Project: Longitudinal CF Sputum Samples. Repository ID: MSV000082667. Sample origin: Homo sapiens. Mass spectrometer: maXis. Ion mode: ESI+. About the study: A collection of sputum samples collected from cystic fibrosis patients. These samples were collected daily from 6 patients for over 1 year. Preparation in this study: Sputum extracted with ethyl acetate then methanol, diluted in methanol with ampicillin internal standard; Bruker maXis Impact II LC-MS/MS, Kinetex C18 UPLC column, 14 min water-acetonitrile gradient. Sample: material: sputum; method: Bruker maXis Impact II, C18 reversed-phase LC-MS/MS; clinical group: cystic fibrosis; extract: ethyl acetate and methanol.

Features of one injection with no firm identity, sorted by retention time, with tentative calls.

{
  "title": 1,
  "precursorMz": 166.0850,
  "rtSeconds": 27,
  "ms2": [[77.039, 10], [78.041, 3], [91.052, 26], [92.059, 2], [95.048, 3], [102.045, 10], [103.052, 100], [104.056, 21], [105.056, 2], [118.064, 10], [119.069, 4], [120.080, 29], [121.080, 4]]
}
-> Tentative composition C9H12NO2+. This scan alone may not settle the call. Much of the strong signal is not assigned to this ion.

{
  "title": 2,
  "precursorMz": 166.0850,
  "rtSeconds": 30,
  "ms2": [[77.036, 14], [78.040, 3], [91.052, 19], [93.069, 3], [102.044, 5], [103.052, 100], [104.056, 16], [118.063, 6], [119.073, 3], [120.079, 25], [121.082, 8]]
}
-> Tentative composition C9H12NO2+. This scan alone may not settle the call. Much of the strong signal is not assigned to this ion.

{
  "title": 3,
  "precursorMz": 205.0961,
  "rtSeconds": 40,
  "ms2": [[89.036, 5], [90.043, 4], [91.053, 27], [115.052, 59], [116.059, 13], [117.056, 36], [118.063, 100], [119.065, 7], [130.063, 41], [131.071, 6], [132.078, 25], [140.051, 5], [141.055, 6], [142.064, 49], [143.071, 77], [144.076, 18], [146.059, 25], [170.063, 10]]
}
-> Tentative composition C11H13N2O2+. This scan alone may not settle the call. Much of the strong signal is not assigned to this ion.

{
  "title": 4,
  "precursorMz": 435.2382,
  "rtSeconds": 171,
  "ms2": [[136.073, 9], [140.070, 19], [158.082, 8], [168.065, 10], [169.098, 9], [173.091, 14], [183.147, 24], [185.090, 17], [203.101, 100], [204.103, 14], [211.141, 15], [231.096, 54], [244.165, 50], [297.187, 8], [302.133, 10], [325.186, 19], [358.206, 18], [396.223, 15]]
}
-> Likely magnesium adduct ion: MgC15H38N3O8Na+.

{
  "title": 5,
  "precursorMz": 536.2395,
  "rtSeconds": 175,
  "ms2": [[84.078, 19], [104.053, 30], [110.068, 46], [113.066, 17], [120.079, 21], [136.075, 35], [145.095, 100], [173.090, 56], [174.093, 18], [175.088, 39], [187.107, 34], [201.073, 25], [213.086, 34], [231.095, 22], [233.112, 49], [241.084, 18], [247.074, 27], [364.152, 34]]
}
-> By mass alone: 173.090 C7H13N2O3+.

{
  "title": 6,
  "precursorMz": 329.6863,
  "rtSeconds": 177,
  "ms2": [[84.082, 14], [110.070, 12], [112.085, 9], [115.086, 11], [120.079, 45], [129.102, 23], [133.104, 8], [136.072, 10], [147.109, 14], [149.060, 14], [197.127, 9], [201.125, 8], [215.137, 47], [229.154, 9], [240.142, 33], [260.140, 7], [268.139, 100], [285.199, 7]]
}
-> By mass alone: 129.102 C6H13N2O+, 120.079 C8H10N+, 115.086 C5H11N2O+, 110.070 C5H8N3+.

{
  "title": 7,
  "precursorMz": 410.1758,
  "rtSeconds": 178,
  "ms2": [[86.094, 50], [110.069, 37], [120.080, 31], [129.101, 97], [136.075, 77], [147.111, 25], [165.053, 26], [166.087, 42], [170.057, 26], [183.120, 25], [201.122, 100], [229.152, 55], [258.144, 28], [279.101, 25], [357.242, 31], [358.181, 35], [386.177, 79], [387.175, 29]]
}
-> By mass alone: 147.111 C6H15N2O2+, 136.075 C8H10NO+, 120.080 C8H10N+.

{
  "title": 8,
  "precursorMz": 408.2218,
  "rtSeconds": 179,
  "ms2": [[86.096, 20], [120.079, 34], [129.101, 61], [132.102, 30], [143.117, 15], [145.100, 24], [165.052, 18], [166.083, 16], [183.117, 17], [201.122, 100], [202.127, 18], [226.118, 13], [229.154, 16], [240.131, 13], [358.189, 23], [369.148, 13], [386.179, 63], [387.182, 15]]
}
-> By mass alone: 145.100 C11H13+, 132.102 C6H14NO2+, 86.096 C5H12N+.

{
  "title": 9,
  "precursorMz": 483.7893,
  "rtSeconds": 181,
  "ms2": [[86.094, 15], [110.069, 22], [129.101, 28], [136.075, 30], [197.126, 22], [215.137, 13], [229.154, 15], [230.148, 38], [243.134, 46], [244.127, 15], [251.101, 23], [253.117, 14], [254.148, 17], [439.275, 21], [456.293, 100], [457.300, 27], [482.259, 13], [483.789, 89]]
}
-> No confident match or formula.

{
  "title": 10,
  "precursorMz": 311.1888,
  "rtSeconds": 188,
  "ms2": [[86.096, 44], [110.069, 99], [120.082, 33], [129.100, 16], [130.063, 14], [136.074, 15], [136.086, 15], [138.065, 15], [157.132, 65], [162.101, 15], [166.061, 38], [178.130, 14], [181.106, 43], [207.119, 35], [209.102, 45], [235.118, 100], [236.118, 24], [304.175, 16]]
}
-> By mass alone: 162.101 C9H12N3+, 136.086 C7H10N3+, 86.096 C5H12N+.

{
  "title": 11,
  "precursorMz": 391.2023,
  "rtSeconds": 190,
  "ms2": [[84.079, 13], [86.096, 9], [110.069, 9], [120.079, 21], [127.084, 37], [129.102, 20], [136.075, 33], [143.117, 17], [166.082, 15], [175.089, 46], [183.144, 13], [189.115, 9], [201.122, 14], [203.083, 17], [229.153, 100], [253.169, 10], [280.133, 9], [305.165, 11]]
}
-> By mass alone: 136.075 C8H10NO+, 129.102 C6H13N2O+, 86.096 C5H12N+, 84.079 C5H10N+.

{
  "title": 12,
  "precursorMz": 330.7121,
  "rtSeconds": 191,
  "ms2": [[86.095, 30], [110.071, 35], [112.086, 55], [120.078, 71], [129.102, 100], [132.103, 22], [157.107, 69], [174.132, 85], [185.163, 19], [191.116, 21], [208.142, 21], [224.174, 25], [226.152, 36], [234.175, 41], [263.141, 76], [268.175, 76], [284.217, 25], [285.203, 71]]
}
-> By mass alone: 129.102 C6H13N2O+.

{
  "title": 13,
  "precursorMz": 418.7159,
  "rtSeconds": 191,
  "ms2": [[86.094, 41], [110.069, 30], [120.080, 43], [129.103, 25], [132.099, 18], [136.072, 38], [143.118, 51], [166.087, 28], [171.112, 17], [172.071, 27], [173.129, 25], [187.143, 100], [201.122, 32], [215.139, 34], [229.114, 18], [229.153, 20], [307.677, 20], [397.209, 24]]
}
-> By mass alone: 143.118 C7H15N2O+, 120.080 C8H10N+.

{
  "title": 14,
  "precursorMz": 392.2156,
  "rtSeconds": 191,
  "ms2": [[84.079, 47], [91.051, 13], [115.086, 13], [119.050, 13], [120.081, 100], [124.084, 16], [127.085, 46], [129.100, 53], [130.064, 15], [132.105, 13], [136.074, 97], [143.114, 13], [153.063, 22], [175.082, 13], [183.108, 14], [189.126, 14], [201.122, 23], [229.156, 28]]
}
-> Tentative composition C20H30N3O5+. This scan alone may not settle the call.

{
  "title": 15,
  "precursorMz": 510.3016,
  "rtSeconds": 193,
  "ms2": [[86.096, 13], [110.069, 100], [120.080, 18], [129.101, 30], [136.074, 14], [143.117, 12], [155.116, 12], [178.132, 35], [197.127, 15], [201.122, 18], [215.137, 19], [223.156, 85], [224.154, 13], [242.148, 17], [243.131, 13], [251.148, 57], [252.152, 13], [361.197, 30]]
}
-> C23H40N7O6+; most likely C23H39N7O6 as [M+H]+. No structure assigned.
Peak formulas, by exact mass: m/z 86.096 C5H12N+ | m/z 120.080 C8H10N+ | m/z 129.101 C6H13N2O+ | m/z 136.074 C8H10NO+ | m/z 143.117 C7H15N2O+ | m/z 155.116 C8H15N2O+ | m/z 178.132 C10H16N3+ | m/z 197.127 C10H17N2O2+ | m/z 201.122 C9H17N2O3+ | m/z 215.137 C10H19N2O3+ | m/z 223.156 C13H21NO2+• | m/z 224.154 C17H20+• | m/z 242.148 C11H20N3O3+ | m/z 243.131 C11H19N2O4+

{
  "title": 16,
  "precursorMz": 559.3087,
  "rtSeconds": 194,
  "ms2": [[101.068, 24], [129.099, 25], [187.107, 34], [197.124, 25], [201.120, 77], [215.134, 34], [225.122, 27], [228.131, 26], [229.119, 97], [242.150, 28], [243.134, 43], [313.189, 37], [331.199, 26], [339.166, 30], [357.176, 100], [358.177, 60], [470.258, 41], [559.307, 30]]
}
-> Tentative composition C24H43N6O9+. This scan alone may not settle the call.
Peak formulas, by exact mass: m/z 187.107 C8H15N2O3+ | m/z 197.124 C5H17N4O4+ | m/z 225.122 C11H17N2O3+ | m/z 228.131 C8H16N6O2+• | m/z 229.119 C11H13N6+ | m/z 243.134 C12H15N6+ | m/z 331.199 C19H27N2O3+ | m/z 339.166 C17H25NO6+• | m/z 470.258 C21H36N5O7+ loss of C3H7NO2 | m/z 559.307 C24H43N6O9+ precursor

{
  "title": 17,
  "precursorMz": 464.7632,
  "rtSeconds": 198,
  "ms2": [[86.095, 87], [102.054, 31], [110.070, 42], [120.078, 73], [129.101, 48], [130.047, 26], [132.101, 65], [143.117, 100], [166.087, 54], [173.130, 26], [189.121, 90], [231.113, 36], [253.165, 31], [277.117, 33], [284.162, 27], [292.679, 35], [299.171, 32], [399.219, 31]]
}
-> By mass alone: 110.070 C5H8N3+, 102.054 C4H8NO2+.

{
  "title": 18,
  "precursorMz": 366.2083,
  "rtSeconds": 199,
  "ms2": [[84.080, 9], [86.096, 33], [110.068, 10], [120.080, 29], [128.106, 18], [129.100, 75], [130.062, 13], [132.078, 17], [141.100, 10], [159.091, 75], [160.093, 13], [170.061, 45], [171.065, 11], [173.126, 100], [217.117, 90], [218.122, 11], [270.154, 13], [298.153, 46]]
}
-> By mass alone: 120.080 C8H10N+, 86.096 C5H12N+, 84.080 C5H10N+.

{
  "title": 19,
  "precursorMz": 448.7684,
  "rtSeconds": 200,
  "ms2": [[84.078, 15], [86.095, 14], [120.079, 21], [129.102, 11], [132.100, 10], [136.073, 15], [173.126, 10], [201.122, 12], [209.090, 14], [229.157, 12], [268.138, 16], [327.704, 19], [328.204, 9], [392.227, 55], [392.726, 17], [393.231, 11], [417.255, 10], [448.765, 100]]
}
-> By mass alone: 129.102 C6H13N2O+.

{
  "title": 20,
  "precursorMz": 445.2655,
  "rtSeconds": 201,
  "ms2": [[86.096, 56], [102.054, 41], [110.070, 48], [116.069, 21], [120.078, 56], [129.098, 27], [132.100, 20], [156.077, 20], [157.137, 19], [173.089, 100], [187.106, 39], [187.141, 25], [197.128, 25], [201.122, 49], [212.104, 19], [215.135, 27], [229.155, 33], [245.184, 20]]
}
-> C20H37N4O7+; most likely C20H36N4O7 as [M+H]+. No structure assigned. This scan alone may not settle the call.
Peak formulas, by exact mass: m/z 86.096 C5H12N+ | m/z 102.054 C4H8NO2+ | m/z 110.070 C5H8N3+ | m/z 132.100 C6H14NO2+ | m/z 187.106 C8H15N2O3+ | m/z 201.122 C9H17N2O3+ | m/z 212.104 C12H12N4+• | m/z 229.155 C14H19N3+• | m/z 245.184 C12H25N2O3+

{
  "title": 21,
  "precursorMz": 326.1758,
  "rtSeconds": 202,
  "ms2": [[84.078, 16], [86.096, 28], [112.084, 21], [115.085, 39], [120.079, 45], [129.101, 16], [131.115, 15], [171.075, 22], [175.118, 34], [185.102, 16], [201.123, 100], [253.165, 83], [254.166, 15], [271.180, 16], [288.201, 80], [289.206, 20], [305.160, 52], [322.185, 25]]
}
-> By mass alone: 115.085 C5H11N2O+, 86.096 C5H12N+.

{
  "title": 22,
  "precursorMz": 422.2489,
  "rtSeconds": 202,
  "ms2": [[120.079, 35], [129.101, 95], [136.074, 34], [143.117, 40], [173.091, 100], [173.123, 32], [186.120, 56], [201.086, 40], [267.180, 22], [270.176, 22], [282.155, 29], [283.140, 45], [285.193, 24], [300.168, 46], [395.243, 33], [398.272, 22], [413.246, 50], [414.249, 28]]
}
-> By mass alone: 173.091 C7H13N2O3+, 120.079 C8H10N+.

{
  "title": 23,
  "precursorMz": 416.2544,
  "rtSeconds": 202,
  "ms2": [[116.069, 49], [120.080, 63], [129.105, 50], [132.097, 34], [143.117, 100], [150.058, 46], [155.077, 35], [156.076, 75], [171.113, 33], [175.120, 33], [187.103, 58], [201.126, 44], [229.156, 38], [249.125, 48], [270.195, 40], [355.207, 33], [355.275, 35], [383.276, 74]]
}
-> Mass differences fit C6H10O4 to 270.195. By mass alone: 143.117 C7H15N2O+, 120.080 C8H10N+.

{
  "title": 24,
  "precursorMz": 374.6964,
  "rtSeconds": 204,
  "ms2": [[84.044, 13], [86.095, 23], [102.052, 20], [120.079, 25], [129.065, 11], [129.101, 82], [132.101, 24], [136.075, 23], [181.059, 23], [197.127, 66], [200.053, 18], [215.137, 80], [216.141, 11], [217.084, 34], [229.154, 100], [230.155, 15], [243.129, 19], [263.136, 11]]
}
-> By mass alone: 129.065 C5H9N2O2+, 86.095 C5H12N+, 84.044 C4H6NO+.

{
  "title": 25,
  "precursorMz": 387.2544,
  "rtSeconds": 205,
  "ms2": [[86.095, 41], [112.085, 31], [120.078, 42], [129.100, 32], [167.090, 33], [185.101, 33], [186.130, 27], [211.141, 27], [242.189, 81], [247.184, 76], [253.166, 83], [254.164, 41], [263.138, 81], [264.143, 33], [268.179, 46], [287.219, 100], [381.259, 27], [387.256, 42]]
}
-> By mass alone: 112.085 C5H10N3+, 86.095 C5H12N+.
